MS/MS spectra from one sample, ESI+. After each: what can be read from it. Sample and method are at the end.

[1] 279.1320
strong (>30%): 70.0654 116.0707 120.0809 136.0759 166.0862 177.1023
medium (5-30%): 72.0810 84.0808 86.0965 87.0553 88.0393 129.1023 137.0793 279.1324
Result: Likely tyrosyl-proline, NC(Cc1ccc(O)cc1)C(=O)N1CCCC1C(=O)O or a close isomer (C14H18N2O4, [M+H]+). Class: Carboxylic acids and derivatives. Observed at 60 s.
Candidates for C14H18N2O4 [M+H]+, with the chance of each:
  tyrosyl-proline, NC(Cc1ccc(O)cc1)C(=O)N1CCCC1C(=O)O (0.88)
  something else (0.12)
Fragment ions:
  70.0654 C4H8N+
  72.0810 C4H10N+
  84.0808 C5H10N+
  86.0965 C5H12N+
  87.0553 C3H7N2O+
  88.0393 C3H6NO2+
  116.0707 C5H10NO2+
  120.0809 C8H10N+
  129.1023 C6H13N2O+
  136.0759 C8H10NO+
  166.0862 C9H12NO2+
  177.1023 C10H13N2O+
  279.1324 precursor

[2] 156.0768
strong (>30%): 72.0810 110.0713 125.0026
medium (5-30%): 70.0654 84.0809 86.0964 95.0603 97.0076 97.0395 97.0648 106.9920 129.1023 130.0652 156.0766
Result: [M+H]+ of C6H9N3O2, probably histidine, NC(Cc1c[nH]cn1)C(=O)O. Observed at 55 s.
Candidates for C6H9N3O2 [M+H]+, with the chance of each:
  histidine, NC(Cc1c[nH]cn1)C(=O)O (0.75)
  something else (0.25)
Fragment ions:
  70.0654 C4H8N+ loss of C2H2N2O2
  72.0810 C4H10N+ loss of C2N2O2
  84.0809 C5H10N+ loss of CN2O2
  95.0603 C5H7N2+ loss of CH3NO2
  97.0395 C4H5N2O+ loss of C2H5NO
  110.0713 C5H8N3+ histidine immonium
  156.0766 precursor

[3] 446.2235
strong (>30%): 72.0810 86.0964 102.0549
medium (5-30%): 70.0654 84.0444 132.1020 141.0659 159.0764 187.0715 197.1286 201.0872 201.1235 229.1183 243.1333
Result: C18H32N5O8+; most likely C18H31N5O8 as [M+H]+. No structure assigned. A better scan would help confirm this. Observed at 65 s.
Fragment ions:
  70.0654 C4H8N+
  72.0810 C4H10N+
  84.0444 C4H6NO+
  86.0964 C5H12N+
  102.0549 C4H8NO2+
  132.1020 C6H14NO2+
  141.0659 C6H9N2O2+
  159.0764 C6H11N2O3+
  187.0715 C7H11N2O4+
  197.1286 C10H17N2O2+
  201.0872 C8H13N2O4+
  201.1235 C9H17N2O3+
  229.1183 C10H17N2O4+
  243.1333 C11H19N2O4+

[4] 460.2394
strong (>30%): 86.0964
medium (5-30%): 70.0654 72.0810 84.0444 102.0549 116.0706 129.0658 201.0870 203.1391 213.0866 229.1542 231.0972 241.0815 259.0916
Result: C19H34N5O8+; most likely C19H33N5O8 as [M+H]+. No structure assigned. A better scan would help confirm this. Observed at 69 s.
Fragment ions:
  70.0654 C4H8N+
  72.0810 C4H10N+
  84.0444 C4H6NO+
  86.0964 C5H12N+
  102.0549 C4H8NO2+
  116.0706 C5H10NO2+
  129.0658 C5H9N2O2+
  201.0870 C8H13N2O4+
  203.1391 C9H19N2O3+
  213.0866 C9H13N2O4+
  229.1542 C11H21N2O3+
  231.0972 C9H15N2O5+
  241.0815 C10H13N2O5+
  259.0916 C10H15N2O6+

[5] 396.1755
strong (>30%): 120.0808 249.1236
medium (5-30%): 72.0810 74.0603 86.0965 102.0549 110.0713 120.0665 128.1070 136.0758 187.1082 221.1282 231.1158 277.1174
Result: [M+H]+ of C18H25N3O7; a weak lead is Phe-Glu-Thr, CC(O)C(NC(=O)C(CCC(=O)O)NC(=O)C(N)Cc1ccccc1)C(=O)O or something close to it. Observed at 67 s.
Candidates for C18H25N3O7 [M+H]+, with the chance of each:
  Phe-Glu-Thr, CC(O)C(NC(=O)C(CCC(=O)O)NC(=O)C(N)Cc1ccccc1)C(=O)O (0.40)
  Glu-Phe-Thr, CC(O)C(NC(=O)C(Cc1ccccc1)NC(=O)C(N)CCC(=O)O)C(=O)O (0.20)
  something else (0.40)
Fragment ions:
  72.0810 C4H10N+
  74.0603 C3H8NO+
  86.0965 C5H12N+
  102.0549 C4H8NO2+
  110.0713 C5H8N3+
  120.0665 C4H10NO3+
  120.0808 C8H10N+
  128.1070 C7H14NO+
  136.0758 C8H10NO+
  187.1082 C8H15N2O3+
  221.1282 C12H17N2O2+
  249.1236 C13H17N2O3+
  277.1174 C14H17N2O4+

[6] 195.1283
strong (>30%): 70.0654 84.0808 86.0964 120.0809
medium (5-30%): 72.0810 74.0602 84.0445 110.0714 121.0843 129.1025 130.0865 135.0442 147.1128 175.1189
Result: Fragments with one fitting formula: 86.0964 C5H12N+, 74.0602 C3H8NO+, 72.0810 C4H10N+. Often a marker: 86.0964 (leucine or isoleucine immonium); isomers are possible. Formula: undetermined. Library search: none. Observed at 59 s.

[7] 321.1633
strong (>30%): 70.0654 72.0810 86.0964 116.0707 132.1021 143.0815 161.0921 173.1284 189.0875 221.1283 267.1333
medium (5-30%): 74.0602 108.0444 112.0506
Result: C13H25N2O7+; most likely C13H24N2O7 as [M+H]+. No structure assigned. Observed at 48 s.
Fragment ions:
  70.0654 C4H8N+
  72.0810 C4H10N+
  74.0602 C3H8NO+
  86.0964 C5H12N+
  108.0444 C6H6NO+
  116.0707 C5H10NO2+
  132.1021 C6H14NO2+
  143.0815 C6H11N2O2+
  161.0921 C6H13N2O3+
  173.1284 C8H17N2O2+
  189.0875 C7H13N2O4+
  221.1283 C12H17N2O2+
  267.1333 C13H19N2O4+ loss of 3 H2O

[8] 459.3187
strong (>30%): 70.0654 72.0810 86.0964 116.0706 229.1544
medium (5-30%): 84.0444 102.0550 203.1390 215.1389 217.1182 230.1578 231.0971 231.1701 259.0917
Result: Fragments with one fitting formula: 116.0706 C5H10NO2+, 102.0550 C4H8NO2+, 86.0964 C5H12N+, 84.0444 C4H6NO+, 72.0810 C4H10N+, 70.0654 C4H8N+. Often a marker: 86.0964 (leucine or isoleucine immonium), 70.0654 (proline immonium); isomers are possible. Formula: undetermined. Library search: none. Observed at 52 s.

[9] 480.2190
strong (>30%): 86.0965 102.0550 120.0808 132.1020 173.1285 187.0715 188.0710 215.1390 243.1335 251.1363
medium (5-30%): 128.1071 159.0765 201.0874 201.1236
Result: Fragments with one fitting formula: 120.0808 C8H10N+, 102.0550 C4H8NO2+, 86.0965 C5H12N+. Often a marker: 120.0808 (phenylalanine immonium), 86.0965 (leucine or isoleucine immonium); isomers are possible. Candidate ion formulas, none certain: C19H34N3O11+ (score 0.09, explains 100%). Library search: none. Observed at 58 s.

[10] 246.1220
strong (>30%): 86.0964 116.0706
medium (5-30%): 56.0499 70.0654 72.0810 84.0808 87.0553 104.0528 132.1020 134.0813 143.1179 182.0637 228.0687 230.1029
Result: Fragments with one fitting formula: 116.0706 C5H10NO2+, 87.0553 C3H7N2O+, 86.0964 C5H12N+, 84.0808 C5H10N+, 72.0810 C4H10N+, 70.0654 C4H8N+, 56.0499 C3H6N+. Often a marker: 86.0964 (leucine or isoleucine immonium), 70.0654 (proline immonium); isomers are possible. Formula: undetermined. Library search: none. Observed at 60 s.

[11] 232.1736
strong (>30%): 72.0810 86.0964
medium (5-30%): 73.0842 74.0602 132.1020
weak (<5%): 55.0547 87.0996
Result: C11H23N2O3+; most likely C11H22N2O3 as [M+H]+. No structure assigned. Class: Carboxylic acids and derivatives. What was isolated is the M+1 isotope of that ion. Observed at 59 s.

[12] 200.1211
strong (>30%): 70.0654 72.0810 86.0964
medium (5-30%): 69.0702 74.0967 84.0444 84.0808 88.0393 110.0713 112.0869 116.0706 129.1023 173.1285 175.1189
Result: Fragments with one fitting formula: 86.0964 C5H12N+, 84.0808 C5H10N+, 74.0967 C4H12N+, 72.0810 C4H10N+, 70.0654 C4H8N+, 69.0702 C5H9+. Often a marker: 86.0964 (leucine or isoleucine immonium), 84.0808 (lysine or pipecolate immonium), 70.0654 (proline immonium); isomers are possible. Formula: undetermined. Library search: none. Observed at 51 s.

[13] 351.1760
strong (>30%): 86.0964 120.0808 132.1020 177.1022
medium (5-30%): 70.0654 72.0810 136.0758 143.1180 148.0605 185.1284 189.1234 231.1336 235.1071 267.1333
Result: C14H27N2O8+; most likely C14H26N2O8 as [M+H]+. No structure assigned. A better scan would help confirm this. Observed at 63 s.
Fragment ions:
  70.0654 C4H8N+
  72.0810 C4H10N+
  86.0964 C5H12N+
  120.0808 C8H10N+
  132.1020 C6H14NO2+
  136.0758 C8H10NO+
  143.1180 C7H15N2O+
  148.0605 C5H10NO4+
  177.1022 C10H13N2O+
  185.1284 C9H17N2O2+
  189.1234 C8H17N2O3+
  231.1336 C10H19N2O4+
  235.1071 C12H15N2O3+
  267.1333 C13H19N2O4+ loss of CH8O4

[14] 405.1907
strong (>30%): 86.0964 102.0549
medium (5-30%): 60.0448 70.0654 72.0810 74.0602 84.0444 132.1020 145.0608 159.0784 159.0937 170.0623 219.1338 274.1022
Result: Fragments with one fitting formula: 102.0549 C4H8NO2+, 86.0964 C5H12N+, 84.0444 C4H6NO+, 74.0602 C3H8NO+, 72.0810 C4H10N+, 70.0654 C4H8N+, 60.0448 C2H6NO+. Often a marker: 86.0964 (leucine or isoleucine immonium), 84.0444 (glutamate or glutamine fragment), 70.0654 (proline immonium); isomers are possible. Formula: undetermined. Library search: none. Observed at 53 s.

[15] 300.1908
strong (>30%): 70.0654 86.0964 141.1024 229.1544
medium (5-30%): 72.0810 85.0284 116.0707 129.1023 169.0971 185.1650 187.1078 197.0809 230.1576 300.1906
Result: [M+H]+ of C14H25N3O4; a weak lead is Ala-Pro-Ile, CCC(C)C(NC(=O)C1CCCN1C(=O)C(C)N)C(=O)O or something close to it. Class: Carboxylic acids and derivatives. Observed at 64 s.
Candidates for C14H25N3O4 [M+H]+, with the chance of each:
  Ala-Pro-Ile, CCC(C)C(NC(=O)C1CCCN1C(=O)C(C)N)C(=O)O (0.11)
  Ala-Pro-Leu, CC(C)CC(NC(=O)C1CCCN1C(=O)C(C)N)C(=O)O (0.05)
  something else (0.84)
Fragment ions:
  70.0654 C4H8N+
  72.0810 C4H10N+
  85.0284 C4H5O2+
  86.0964 C5H12N+
  116.0707 C5H10NO2+
  129.1023 C6H13N2O+
  141.1024 C7H13N2O+
  169.0971 C8H13N2O2+
  185.1650 C10H21N2O+
  187.1078 C8H15N2O3+
  197.0809 C10H13O4+
  229.1544 C11H21N2O3+ loss of C3H5NO
  300.1906 precursor

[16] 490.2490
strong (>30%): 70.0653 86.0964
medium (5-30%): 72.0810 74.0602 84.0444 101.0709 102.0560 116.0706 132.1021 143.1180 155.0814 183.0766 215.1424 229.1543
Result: Fragments with one fitting formula: 116.0706 C5H10NO2+, 102.0560 C4H8NO2+, 101.0709 C4H9N2O+, 86.0964 C5H12N+, 84.0444 C4H6NO+, 74.0602 C3H8NO+, 72.0810 C4H10N+, 70.0653 C4H8N+. Often a marker: 86.0964 (leucine or isoleucine immonium), 70.0653 (proline immonium); isomers are possible. Formula: undetermined. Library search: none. Observed at 66 s.

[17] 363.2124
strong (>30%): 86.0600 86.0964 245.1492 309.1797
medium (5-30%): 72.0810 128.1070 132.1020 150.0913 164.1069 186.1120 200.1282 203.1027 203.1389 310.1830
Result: C16H31N2O7+; most likely C16H30N2O7 as [M+H]+. No structure assigned. Observed at 68 s.
Fragment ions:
  72.0810 C4H10N+
  86.0600 C4H8NO+
  86.0964 C5H12N+
  128.1070 C7H14NO+
  132.1020 C6H14NO2+
  150.0913 C9H12NO+
  164.1069 C10H14NO+
  186.1120 C9H16NO3+
  200.1282 C10H18NO3+
  203.1027 C8H15N2O4+
  203.1389 C9H19N2O3+
  245.1492 C11H21N2O4+
  309.1797 C16H25N2O4+ loss of 3 H2O

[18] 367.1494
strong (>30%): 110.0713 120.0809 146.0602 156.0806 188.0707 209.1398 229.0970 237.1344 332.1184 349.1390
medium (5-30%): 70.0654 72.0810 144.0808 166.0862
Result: C17H23N2O7+; most likely C17H22N2O7 as [M+H]+. No structure assigned. Observed at 60 s.
Candidates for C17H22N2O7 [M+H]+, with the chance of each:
  1-beta-D-Glucopyranosyl-L-tryptophan, NC(Cc1cn(C2OC(CO)C(O)C(O)C2O)c2ccccc12)C(=O)O (0.09)
  Tryptophan 2-C-mannoside, NC(Cc1c(C2OC(CO)C(O)C(O)C2O)[nH]c2ccccc12)C(=O)O (0.06)
  something else (0.85)
Fragment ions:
  70.0654 C4H8N+
  72.0810 C4H10N+
  120.0809 C8H10N+
  144.0808 C10H10N+
  146.0602 C9H8NO+
  156.0806 C11H10N+
  166.0862 C9H12NO2+
  188.0707 C11H10NO2+
  229.0970 C13H13N2O2+
  349.1390 C17H21N2O6+ loss of H2O

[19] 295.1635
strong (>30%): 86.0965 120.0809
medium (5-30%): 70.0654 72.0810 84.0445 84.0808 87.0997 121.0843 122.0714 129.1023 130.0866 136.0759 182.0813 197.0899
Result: Likely H-Leu-Tyr-OH, CC(C)CC(N)C(=O)NC(Cc1ccc(O)cc1)C(=O)O or a close isomer (C15H22N2O4, [M+H]+). Observed at 58 s.
Candidates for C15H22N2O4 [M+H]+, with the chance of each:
  Ile-Tyr, CCC(C)C(N)C(=O)NC(Cc1ccc(O)cc1)C(=O)O (0.27)
  H-Leu-Tyr-OH, CC(C)CC(N)C(=O)NC(Cc1ccc(O)cc1)C(=O)O (0.11)
  something else (0.62)
Fragment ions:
  70.0654 C4H8N+
  72.0810 C4H10N+
  84.0445 C4H6NO+
  84.0808 C5H10N+
  86.0965 C5H12N+
  120.0809 C8H10N+
  129.1023 C6H13N2O+
  130.0866 C6H12NO2+
  136.0759 C8H10NO+
  182.0813 C9H12NO3+

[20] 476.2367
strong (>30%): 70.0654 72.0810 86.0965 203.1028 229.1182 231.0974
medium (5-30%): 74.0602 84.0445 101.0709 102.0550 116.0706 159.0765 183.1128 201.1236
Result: Ion formula probably C19H34N5O9+. A better scan would help confirm this. Observed at 54 s.
Fragment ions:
  70.0654 C4H8N+
  72.0810 C4H10N+
  74.0602 C3H8NO+
  84.0445 C4H6NO+
  86.0965 C5H12N+
  101.0709 C4H9N2O+
  102.0550 C4H8NO2+
  116.0706 C5H10NO2+
  159.0765 C6H11N2O3+
  183.1128 C9H15N2O2+
  201.1236 C9H17N2O3+
  203.1028 C8H15N2O4+
  229.1182 C10H17N2O4+
  231.0974 C9H15N2O5+

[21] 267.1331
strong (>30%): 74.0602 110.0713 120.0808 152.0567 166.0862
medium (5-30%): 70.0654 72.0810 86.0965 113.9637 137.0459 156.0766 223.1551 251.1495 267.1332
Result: Likely H-Thr-Phe-OH, CC(O)C(N)C(=O)NC(Cc1ccccc1)C(=O)O or a close isomer (C13H18N2O4, [M+H]+). Class: Carboxylic acids and derivatives. Observed at 56 s.
Candidates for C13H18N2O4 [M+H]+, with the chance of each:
  H-Thr-Phe-OH, CC(O)C(N)C(=O)NC(Cc1ccccc1)C(=O)O (0.82)
  something else (0.18)
Fragment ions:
  70.0654 C4H8N+
  72.0810 C4H10N+
  74.0602 C3H8NO+
  86.0965 C5H12N+
  120.0808 C8H10N+
  137.0459 C7H7NO2+•
  166.0862 C9H12NO2+
  267.1332 precursor

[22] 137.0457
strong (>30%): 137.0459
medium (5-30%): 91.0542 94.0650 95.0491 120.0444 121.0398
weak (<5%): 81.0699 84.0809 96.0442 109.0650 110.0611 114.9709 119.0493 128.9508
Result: C5H5N4O+; most likely C5H4N4O as [M+H]+. No structure assigned. Observed at 65 s.

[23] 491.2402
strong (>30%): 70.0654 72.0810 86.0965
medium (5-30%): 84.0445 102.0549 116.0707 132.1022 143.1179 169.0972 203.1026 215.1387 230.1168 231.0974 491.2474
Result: Fragments with one fitting formula: 116.0707 C5H10NO2+, 102.0549 C4H8NO2+, 86.0965 C5H12N+, 84.0445 C4H6NO+, 72.0810 C4H10N+, 70.0654 C4H8N+. Often a marker: 86.0965 (leucine or isoleucine immonium), 70.0654 (proline immonium); isomers are possible. Formula: undetermined. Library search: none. Observed at 56 s.

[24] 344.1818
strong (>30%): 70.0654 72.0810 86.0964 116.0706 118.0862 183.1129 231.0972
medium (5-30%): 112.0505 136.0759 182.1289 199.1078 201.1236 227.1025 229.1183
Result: [M+H]+ of C15H25N3O6; a weak lead is Leu-Asp-Pro, CC(C)CC(N)C(=O)NC(CC(=O)O)C(=O)N1CCCC1C(=O)O or something close to it. Observed at 53 s.
Candidates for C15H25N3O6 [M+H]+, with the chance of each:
  Leu-Asp-Pro, CC(C)CC(N)C(=O)NC(CC(=O)O)C(=O)N1CCCC1C(=O)O (0.18)
  Ile-Asp-Pro, CCC(C)C(N)C(=O)NC(CC(=O)O)C(=O)N1CCCC1C(=O)O (0.08)
  something else (0.74)
Fragment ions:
  70.0654 C4H8N+
  72.0810 C4H10N+
  86.0964 C5H12N+
  112.0505 C4H6N3O+
  116.0706 C5H10NO2+
  118.0862 C5H12NO2+
  136.0759 C8H10NO+
  182.1289 C9H16N3O+
  183.1129 C9H15N2O2+
  199.1078 C9H15N2O3+
  201.1236 C9H17N2O3+
  227.1025 C10H15N2O4+
  229.1183 C10H17N2O4+
  231.0972 C9H15N2O5+

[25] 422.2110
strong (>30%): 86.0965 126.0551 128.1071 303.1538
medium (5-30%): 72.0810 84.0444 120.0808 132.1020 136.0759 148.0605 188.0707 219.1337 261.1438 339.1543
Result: Losses from the precursor: C8H13NO5 to 219.1337. Fragments with one fitting formula: 120.0808 C8H10N+, 86.0965 C5H12N+, 84.0444 C4H6NO+, 72.0810 C4H10N+. Often a marker: 120.0808 (phenylalanine immonium), 86.0965 (leucine or isoleucine immonium), 84.0444 (glutamate or glutamine fragment); isomers are possible. Candidate ion formulas, none certain: C21H32N3O4S+ (score 0.17, explains 100%). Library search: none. Observed at 62 s.

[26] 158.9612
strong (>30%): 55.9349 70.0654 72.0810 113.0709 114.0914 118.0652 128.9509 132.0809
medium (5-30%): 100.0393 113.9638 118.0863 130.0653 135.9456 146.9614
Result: Reads as iron adduct ion (FeC3H5NO3+). Observed at 56 s.

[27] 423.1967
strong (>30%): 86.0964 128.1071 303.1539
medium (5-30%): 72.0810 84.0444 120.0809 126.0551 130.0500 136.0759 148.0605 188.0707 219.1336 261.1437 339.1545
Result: [M+H]+ of C17H30N2O10; a weak lead is N-Fructosyl isoleucylglutamate, CCC(C)C(NCC1(O)OCC(O)C(O)C1O)C(=O)NC(CCC(=O)O)C(=O)O or something close to it. Class: Carboxylic acids and derivatives. Observed at 56 s.
Candidates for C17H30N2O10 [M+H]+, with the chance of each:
  N-Fructosyl isoleucylglutamate, CCC(C)C(NCC1(O)OCC(O)C(O)C1O)C(=O)NC(CCC(=O)O)C(=O)O (0.17)
  something else (0.83)
Fragment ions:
  72.0810 C4H10N+
  84.0444 C4H6NO+
  86.0964 C5H12N+
  120.0809 C8H10N+
  126.0551 C6H8NO2+
  128.1071 C7H14NO+
  130.0500 C5H8NO3+
  136.0759 C8H10NO+
  148.0605 C5H10NO4+
  188.0707 C11H10NO2+
  219.1336 C9H19N2O4+
  261.1437 C11H21N2O5+
  303.1539 C13H23N2O6+
  339.1545 C16H23N2O6+ loss of CH8O4

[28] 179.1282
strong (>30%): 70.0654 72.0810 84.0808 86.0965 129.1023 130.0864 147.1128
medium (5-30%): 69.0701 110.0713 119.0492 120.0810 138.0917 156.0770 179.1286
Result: Ion formula probably C9H15N4+. The call may need more than this one scan. Observed at 62 s.
Fragment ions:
  69.0701 C5H9+
  70.0654 C4H8N+
  72.0810 C4H10N+
  84.0808 C5H10N+ loss of C4H5N3
  86.0965 C5H12N+ loss of C4H3N3
  110.0713 C5H8N3+ loss of C4H7N
  120.0810 C8H10N+ loss of CH5N3
  179.1286 precursor

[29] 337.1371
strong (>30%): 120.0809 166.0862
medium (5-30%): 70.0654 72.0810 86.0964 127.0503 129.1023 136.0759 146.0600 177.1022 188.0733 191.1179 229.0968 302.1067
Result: C16H21N2O6+; most likely C16H20N2O6 as [M+H]+. No structure assigned. A better scan would help confirm this. Observed at 60 s.
Fragment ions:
  70.0654 C4H8N+
  72.0810 C4H10N+
  86.0964 C5H12N+
  120.0809 C8H10N+
  127.0503 C5H7N2O2+
  129.1023 C6H13N2O+
  136.0759 C8H10NO+
  146.0600 C9H8NO+
  166.0862 C9H12NO2+
  177.1022 C10H13N2O+
  191.1179 C11H15N2O+
  229.0968 C13H13N2O2+

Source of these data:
Organism or sample type: Mus musculus
Mass spectrometer: Q-Exactive
Preparation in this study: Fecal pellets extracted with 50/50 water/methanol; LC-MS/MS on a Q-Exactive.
Latitude and longitude as deposited: 32.84 N, 117.26 W
Medium: high-fat diet
Dose: 8 weeks
Cage: 4
Extract: 50/50 water/methanol
Treatment: room air control
Setting: On counter
Material: feces
Genotype: LDLR knockout
Time: collection 5
Title: Mouse Fecal Metabolites
Keywords: Mouse, Fecal, Feces
MassIVE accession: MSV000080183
